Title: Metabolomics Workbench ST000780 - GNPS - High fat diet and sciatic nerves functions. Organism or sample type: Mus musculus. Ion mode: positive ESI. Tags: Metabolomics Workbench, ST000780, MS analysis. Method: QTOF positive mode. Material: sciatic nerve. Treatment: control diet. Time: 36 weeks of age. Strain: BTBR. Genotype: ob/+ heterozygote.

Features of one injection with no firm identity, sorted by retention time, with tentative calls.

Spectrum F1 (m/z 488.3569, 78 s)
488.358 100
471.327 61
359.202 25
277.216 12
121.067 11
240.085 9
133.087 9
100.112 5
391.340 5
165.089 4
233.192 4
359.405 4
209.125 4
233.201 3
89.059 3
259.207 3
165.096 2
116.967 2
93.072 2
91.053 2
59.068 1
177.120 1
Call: Composition C26H50NO7+; not identified further. This scan alone may not settle the call.

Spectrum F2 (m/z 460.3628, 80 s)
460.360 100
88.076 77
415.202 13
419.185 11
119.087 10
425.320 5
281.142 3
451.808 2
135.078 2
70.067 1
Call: Ranked ion formulas (unconfirmed): C25H50NO6+ (33% of fragment height). Low-mass fragments fit 88.076 C4H10NO+.

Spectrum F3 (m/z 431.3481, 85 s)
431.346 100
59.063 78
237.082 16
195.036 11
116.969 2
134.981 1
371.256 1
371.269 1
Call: Composition C23H47N2O5+; not identified further. Another ion of the same compound would help confirm this. Some main peaks are unassigned, so the spectrum may be mixed.

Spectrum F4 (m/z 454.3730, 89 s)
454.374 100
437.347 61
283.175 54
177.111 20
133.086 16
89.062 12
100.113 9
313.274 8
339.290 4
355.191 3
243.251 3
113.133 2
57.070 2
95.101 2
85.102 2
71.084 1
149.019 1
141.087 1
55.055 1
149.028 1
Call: Tentatively CCCCCCCCCCCOCCOCCOCCOCCOCCOCCO or a related isomer (C23H48O7, [M+NH4]+). Likely class: Organooxygen compounds. (p = 0.50).
Structure candidates for C23H48O7 [M+NH4]+, most likely first: CCCCCCCCCCCOCCOCCOCCOCCOCCOCCO, p=39%; CCCCCCCCCC(C)OCCOCCOCCOCCOCCOCCO (in silico), p=3%; none of these, p=58%
Fragment ions: m/z 454.374 C23H52NO7+ precursor; m/z 437.347 C23H49O7+; m/z 339.290 C21H39O3+; m/z 283.175 C12H27O7+; m/z 177.111 C8H17O4+; m/z 133.086 C6H13O3+; m/z 113.133 C8H17+

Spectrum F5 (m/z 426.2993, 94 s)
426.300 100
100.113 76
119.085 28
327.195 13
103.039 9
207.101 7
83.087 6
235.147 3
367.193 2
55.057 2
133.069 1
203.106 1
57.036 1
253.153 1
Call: Ion formula probably C27H40NO3+. (p = 0.85).
Fragment ions: m/z 426.300 C27H40NO3+ precursor; m/z 327.195 C21H27O3+; m/z 207.101 C12H15O3+; m/z 119.085 C9H11+; m/z 103.039 C4H7O3+; m/z 100.113 C6H14N+

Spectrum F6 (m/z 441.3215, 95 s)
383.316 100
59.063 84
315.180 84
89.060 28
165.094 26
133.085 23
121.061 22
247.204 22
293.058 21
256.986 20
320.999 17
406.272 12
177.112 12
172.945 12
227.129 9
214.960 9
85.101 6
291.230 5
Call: Ion C25H45O6+, likely [M+H]+ of C25H44O6; structure open. This scan alone may not settle the call. (p = 0.90).
Structure candidates for C25H44O6 [M+H]+, most likely first: CCCCCCC(C)(C)c1ccc(OCCOCCOCCOCCOCCO)cc1, p=30%; CCCCCCCCCc1ccc(OCCOCCOCCOCCOCCO)cc1, p=27%; none of these, p=43%
Fragment ions: m/z 383.316 C23H43O4+; m/z 315.180 C16H27O6+; m/z 291.230 C19H31O2+; m/z 227.129 C12H19O4+; m/z 85.101 C6H13+

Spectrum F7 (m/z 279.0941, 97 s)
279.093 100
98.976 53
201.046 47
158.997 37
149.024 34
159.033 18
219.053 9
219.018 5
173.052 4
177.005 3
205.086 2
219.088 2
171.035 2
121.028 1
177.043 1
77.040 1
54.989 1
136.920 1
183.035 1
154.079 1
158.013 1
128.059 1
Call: Composition C18H16OP+; not identified further.

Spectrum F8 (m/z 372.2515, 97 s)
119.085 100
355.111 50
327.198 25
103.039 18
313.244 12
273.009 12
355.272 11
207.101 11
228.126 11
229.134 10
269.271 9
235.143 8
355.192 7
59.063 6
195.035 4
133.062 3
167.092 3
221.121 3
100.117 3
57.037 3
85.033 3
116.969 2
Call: Low-mass fragments fit 119.085 C9H11+, 103.039 C4H7O3+.

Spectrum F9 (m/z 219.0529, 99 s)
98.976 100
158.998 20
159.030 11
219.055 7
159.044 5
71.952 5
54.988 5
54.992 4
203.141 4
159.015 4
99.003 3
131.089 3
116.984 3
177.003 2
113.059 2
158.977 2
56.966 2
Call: Likely metal adduct ion. (p = 0.60)

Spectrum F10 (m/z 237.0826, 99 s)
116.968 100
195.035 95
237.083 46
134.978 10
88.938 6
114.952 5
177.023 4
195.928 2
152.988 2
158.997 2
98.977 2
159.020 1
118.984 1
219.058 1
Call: Probably not a sample metabolite as such: calcium adduct ion, CaC8H21O3S+. (p = 0.93)

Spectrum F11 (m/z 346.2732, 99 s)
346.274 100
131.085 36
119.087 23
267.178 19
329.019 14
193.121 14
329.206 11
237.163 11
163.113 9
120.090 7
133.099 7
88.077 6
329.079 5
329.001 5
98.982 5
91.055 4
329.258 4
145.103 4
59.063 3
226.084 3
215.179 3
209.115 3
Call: Composition C22H36NO2+; not identified further. This scan alone may not settle the call.

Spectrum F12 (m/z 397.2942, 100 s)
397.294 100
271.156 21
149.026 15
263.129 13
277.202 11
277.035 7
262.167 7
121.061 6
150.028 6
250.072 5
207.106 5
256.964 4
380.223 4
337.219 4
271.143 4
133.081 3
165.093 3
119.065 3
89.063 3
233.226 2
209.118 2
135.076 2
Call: Composition C23H41O5+; not identified further. This scan alone may not settle the call.

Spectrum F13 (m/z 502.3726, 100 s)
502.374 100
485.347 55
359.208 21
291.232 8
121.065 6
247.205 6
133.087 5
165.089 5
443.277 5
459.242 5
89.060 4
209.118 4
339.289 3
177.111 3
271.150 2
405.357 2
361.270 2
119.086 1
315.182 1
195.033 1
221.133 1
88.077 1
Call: Ion C27H52NO7+, likely [M+NH4]+ of C27H48O7; structure open. Likely class: Benzene and substituted derivatives. (p = 0.88).
Structure candidates for C27H48O7 [M+NH4]+, most likely first: CCCCCCC(C)(C)c1ccc(OCCOCCOCCOCCOCCOCCO)cc1, p=13%; CCCCCCCCCc1ccc(OCCOCCOCCOCCOCCOCCO)cc1, p=12%; none of these, p=75%
Fragment ions: m/z 502.374 C27H52NO7+ precursor; m/z 485.347 C27H49O7+; m/z 359.208 C18H31O7+; m/z 339.289 C21H39O3+; m/z 247.205 C17H27O+; m/z 209.118 C12H17O3+; m/z 121.065 C8H9O+

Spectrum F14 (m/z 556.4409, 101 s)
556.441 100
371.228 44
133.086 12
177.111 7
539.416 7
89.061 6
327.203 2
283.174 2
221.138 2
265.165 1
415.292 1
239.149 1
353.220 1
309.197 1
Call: [M+NH4]+ of C28H58O9; probably Octaethylene glycol monododecyl ether, CCCCCCCCCCCCOCCOCCOCCOCCOCCOCCOCCOCCO or a near isomer. Likely class: Organooxygen compounds. (p = 0.71).
Structure candidates for C28H58O9 [M+NH4]+, most likely first: Octaethylene glycol monododecyl ether, CCCCCCCCCCCCOCCOCCOCCOCCOCCOCCOCCOCCO, p=71%; none of these, p=29%
Fragment ions: m/z 556.441 C28H62NO9+ precursor; m/z 539.416 C28H59O9+; m/z 371.228 C16H35O9+; m/z 327.203 C14H31O8+; m/z 177.111 C8H17O4+; m/z 133.086 C6H13O3+; m/z 89.061 C4H9O2+

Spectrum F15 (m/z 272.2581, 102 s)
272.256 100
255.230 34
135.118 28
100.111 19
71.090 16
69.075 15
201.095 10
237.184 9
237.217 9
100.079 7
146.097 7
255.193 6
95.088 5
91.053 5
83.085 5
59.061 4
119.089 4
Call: Low-mass fragments fit 83.085 C6H11+, 59.061 C2H7N2+.
